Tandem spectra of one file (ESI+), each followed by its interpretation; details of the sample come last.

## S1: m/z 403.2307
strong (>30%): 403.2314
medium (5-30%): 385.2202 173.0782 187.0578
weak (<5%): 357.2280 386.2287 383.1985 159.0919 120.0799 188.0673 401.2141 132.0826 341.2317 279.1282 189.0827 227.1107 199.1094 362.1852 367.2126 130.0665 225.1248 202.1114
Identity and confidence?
Tentative formulas, best first: C19H32N4NaO4+, score 0.08. Neutral losses: H2O to 385.2202, CH2O2 to 357.2280. Low-mass fragments fit 159.0919 C10H11N2+, 130.0665 C9H8N+. Possible markers: 159.0919 (tryptophan immonium). tR 202 s.

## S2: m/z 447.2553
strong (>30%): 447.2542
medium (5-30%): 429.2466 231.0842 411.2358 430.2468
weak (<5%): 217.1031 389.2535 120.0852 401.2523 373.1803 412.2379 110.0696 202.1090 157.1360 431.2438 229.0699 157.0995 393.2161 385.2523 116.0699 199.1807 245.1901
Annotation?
Neutral losses: H2O to 429.2466, 2 H2O to 411.2358, CH2O2 to 401.2523. tR 203 s.

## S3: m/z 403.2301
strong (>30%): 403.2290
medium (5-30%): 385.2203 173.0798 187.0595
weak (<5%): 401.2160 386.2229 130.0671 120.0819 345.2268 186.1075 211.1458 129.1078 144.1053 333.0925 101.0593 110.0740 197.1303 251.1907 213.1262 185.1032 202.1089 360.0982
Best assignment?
Neutral losses: H2O to 385.2203. Low-mass fragments fit 120.0819 C8H10N+. Possible markers: 120.0819 (phenylalanine immonium). tR 204 s.

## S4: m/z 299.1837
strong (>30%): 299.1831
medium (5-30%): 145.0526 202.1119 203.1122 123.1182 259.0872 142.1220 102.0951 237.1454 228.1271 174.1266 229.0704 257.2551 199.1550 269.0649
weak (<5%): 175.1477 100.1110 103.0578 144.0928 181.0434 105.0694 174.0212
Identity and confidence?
Low-mass fragments fit 123.1182 C9H15+. tR 211 s.

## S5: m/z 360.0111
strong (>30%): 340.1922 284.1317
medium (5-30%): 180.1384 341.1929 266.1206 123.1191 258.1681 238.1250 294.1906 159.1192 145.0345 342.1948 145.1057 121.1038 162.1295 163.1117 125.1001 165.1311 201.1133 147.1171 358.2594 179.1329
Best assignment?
Low-mass fragments fit 147.1171 C11H15+. tR 212 s.

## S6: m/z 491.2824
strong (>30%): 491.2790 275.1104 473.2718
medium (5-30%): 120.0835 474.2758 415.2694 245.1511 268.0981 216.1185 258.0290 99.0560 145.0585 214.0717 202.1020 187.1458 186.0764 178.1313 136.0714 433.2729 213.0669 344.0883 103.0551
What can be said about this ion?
Neutral losses: H2O to 473.2718. Low-mass fragments fit 103.0551 C8H7+, 99.0560 C4H7N2O+. tR 214 s.

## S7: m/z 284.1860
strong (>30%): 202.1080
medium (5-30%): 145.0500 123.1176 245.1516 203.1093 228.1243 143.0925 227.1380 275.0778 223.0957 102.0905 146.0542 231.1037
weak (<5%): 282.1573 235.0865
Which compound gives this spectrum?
Ion formula probably C15H26NO4+. Estimated probability 0.84. tR 217 s.
Peak assignments: 123.1176 = C9H15+; 145.0500 = C6H9O4+; 202.1080 = C9H16NO4+; 228.1243 = C11H18NO4+

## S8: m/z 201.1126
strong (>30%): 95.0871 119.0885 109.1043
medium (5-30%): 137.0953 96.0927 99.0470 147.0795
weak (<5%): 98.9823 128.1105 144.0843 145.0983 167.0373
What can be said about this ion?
Ion formula probably C10H17O4+. A better scan would help confirm this. Some main peaks are unassigned, so the spectrum may be mixed. tR 218 s.

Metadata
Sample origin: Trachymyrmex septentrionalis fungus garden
Instrument: maXis
Extract: dichloromethane:methanol 2:1
Method: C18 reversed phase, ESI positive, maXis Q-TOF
Material: fungus garden
Dataset: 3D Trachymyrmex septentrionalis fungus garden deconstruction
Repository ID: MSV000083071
